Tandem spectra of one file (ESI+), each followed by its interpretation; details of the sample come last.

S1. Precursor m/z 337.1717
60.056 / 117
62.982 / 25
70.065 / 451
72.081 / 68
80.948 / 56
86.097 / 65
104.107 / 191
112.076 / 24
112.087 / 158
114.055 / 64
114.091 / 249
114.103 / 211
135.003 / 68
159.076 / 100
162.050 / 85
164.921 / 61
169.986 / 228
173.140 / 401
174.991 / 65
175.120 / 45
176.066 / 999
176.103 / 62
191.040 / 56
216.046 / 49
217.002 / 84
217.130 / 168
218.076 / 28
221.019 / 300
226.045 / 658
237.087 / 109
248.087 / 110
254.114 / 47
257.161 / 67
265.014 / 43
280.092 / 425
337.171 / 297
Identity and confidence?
Tentative composition C12H25N4O7+. This scan alone may not settle the call. Observed at 0.3 min.

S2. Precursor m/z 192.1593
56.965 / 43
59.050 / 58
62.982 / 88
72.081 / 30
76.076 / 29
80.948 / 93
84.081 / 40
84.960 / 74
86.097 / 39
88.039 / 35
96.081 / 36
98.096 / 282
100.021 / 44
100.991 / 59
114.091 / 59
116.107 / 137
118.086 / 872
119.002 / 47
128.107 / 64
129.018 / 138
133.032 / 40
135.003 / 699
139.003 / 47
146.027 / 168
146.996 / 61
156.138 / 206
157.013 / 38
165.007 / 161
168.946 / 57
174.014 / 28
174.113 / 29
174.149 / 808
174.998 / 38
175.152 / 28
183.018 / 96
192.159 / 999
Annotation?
[M+H]+ of C9H21NO3; best candidate, uncertain: Triisopropanolamine, CC(O)CN(CC(C)O)CC(C)O. Observed at 0.3 min.
Candidates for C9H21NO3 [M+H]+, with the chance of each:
  Triisopropanolamine, CC(O)CN(CC(C)O)CC(C)O, p=0.57
  other, p=0.43

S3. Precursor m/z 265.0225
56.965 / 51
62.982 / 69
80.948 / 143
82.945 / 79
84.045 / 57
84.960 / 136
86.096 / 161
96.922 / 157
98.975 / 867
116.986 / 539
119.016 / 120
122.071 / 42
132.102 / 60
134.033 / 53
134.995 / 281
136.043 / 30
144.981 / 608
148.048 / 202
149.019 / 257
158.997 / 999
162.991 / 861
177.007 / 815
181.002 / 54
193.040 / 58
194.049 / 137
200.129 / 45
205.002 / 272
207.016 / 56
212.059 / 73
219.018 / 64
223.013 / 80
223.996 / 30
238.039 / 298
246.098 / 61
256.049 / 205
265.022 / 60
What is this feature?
Reads as calcium adduct ion (CaC7H13O8+). Observed at 0.3 min.

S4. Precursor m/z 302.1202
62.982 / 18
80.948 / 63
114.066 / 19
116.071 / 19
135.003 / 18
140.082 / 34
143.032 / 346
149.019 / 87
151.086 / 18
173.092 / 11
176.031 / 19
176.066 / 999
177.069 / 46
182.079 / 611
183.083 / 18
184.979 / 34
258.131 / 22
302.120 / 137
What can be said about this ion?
Tentative composition C11H21NNaO7+. Observed at 0.4 min.

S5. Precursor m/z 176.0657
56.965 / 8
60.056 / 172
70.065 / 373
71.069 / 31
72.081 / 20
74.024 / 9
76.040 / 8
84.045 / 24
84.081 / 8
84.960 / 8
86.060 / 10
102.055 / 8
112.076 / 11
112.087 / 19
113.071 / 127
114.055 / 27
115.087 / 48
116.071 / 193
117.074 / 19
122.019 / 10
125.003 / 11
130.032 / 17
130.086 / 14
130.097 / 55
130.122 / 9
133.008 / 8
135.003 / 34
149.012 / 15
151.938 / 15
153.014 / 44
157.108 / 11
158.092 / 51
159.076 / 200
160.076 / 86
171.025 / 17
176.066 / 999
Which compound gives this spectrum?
Fragments with one fitting formula: 113.071 C5H9N2O+. Observed at 0.4 min.

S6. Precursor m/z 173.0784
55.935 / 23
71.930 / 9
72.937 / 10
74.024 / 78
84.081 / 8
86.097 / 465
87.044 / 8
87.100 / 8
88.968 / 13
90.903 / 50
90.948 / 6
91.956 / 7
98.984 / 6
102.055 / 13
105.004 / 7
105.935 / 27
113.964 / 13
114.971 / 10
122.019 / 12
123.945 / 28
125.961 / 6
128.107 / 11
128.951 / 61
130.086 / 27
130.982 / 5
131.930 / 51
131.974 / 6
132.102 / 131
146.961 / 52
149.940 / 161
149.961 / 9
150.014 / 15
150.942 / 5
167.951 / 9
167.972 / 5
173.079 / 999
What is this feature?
Likely inorganic or metal-containing ion. This scan alone may not settle the call. Observed at 0.4 min.

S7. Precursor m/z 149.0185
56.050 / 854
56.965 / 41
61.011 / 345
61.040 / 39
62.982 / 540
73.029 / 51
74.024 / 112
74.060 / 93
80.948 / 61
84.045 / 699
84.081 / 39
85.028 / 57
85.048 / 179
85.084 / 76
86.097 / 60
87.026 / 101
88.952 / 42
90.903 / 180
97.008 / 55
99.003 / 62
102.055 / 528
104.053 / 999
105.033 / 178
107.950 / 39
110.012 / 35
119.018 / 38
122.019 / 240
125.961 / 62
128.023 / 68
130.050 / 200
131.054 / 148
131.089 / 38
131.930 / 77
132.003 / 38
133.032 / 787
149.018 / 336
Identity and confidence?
Fragments with one fitting formula: 74.024 C2H4NO2+. Observed at 0.4 min.

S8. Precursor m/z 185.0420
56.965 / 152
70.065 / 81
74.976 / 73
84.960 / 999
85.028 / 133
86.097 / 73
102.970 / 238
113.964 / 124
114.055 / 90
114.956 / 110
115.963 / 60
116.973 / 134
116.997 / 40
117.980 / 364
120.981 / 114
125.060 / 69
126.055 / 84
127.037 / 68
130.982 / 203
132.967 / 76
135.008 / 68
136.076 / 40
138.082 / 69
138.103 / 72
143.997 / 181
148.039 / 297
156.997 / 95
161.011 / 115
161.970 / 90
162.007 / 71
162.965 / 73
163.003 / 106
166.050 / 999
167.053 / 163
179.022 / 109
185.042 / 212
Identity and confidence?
Composition C6H10NaO5+; not identified further. Another ion of the same compound would help confirm this. Much of the strong signal is not assigned to this ion. Observed at 0.4 min.

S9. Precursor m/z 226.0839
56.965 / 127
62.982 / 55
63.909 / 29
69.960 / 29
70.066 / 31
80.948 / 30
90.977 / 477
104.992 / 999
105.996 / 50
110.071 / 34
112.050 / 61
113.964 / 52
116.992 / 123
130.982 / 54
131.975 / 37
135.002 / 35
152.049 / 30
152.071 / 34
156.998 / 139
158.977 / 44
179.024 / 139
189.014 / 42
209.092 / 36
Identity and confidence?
Composition C9H17KNO3+; not identified further. Another ion of the same compound would help confirm this. Much of the strong signal is not assigned to this ion. Observed at 0.4 min.

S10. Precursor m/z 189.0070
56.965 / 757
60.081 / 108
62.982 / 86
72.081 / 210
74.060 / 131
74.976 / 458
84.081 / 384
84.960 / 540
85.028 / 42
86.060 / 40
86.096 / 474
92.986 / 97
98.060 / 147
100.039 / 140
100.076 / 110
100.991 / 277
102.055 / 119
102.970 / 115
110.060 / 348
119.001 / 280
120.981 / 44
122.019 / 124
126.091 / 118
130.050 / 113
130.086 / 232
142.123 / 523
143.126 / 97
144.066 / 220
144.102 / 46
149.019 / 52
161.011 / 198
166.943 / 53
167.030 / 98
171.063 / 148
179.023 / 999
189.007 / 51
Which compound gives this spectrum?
Reads as calcium adduct ion (CaC5H9O5+). Observed at 0.4 min.

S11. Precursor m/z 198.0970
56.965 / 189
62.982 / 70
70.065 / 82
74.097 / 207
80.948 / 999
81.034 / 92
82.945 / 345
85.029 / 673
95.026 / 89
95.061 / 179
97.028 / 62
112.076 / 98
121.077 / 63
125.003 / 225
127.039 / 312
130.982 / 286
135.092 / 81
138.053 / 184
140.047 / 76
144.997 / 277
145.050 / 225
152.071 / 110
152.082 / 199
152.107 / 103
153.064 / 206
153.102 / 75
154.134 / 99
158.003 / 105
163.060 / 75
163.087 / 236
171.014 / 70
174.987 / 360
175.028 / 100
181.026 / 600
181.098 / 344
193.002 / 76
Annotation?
Tentative composition C6H16NO6+. This scan alone may not settle the call. Much of the strong signal is not assigned to this ion. Observed at 0.4 min.

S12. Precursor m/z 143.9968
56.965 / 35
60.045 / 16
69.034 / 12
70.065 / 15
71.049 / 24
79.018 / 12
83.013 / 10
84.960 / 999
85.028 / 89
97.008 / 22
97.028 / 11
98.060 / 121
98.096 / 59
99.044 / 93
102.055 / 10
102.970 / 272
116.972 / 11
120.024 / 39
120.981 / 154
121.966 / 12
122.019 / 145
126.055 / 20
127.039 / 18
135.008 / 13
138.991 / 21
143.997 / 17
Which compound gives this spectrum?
Likely inorganic or metal-containing ion. Observed at 0.4 min.

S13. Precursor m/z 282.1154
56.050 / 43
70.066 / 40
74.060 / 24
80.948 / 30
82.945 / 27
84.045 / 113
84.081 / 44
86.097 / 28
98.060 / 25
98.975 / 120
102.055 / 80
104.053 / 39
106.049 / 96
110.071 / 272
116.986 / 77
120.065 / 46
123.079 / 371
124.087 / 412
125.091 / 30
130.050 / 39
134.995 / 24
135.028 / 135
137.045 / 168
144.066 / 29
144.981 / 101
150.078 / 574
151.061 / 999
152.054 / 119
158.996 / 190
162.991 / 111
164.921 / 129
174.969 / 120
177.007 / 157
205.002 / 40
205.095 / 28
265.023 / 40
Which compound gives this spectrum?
Fragments with one fitting formula: 110.071 C5H8N3+, 102.055 C4H8NO2+, 84.045 C4H6NO+. Observed at 0.4 min.

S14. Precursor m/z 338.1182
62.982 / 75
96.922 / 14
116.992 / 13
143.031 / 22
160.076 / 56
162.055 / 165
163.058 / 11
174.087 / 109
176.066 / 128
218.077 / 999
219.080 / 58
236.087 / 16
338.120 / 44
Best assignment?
Neutral losses: C6H10O5 to 176.066. Fragments with one fitting formula: 174.087 C6H12N3O3+. Observed at 0.4 min.

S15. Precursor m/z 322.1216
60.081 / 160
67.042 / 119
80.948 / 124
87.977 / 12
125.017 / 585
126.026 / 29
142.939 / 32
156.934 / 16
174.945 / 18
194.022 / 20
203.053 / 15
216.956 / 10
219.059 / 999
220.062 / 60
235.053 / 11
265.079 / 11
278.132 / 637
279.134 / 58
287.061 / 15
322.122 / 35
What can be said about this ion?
Ranked ion formulas (unconfirmed): C15H20N3O3S+ 0.79. Top candidate: [M+H]+ of C15H19N3O3S. Neutral losses: CO2 to 278.132. Fragments with one fitting formula: 60.081 C3H10N+. Observed at 0.4 min.

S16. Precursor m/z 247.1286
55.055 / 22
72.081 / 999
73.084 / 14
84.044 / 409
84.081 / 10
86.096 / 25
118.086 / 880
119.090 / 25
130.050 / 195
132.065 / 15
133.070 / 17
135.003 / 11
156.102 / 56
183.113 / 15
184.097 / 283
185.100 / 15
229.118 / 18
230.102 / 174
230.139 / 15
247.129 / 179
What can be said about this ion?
[M+H]+ of C10H18N2O5, probably gamma-glutamylvaline, CC(C)C(NC(=O)CCC(N)C(=O)O)C(=O)O. Observed at 0.5 min.
Candidates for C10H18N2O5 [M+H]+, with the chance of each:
  gamma-glutamylvaline, CC(C)C(NC(=O)CCC(N)C(=O)O)C(=O)O, p=0.71
  2-amino-5-[[(1S)-1-carboxybutyl]amino]-5-oxopentanoic acid, CCCC(NC(=O)CCC(N)C(=O)O)C(=O)O, p=0.04
  other, p=0.25
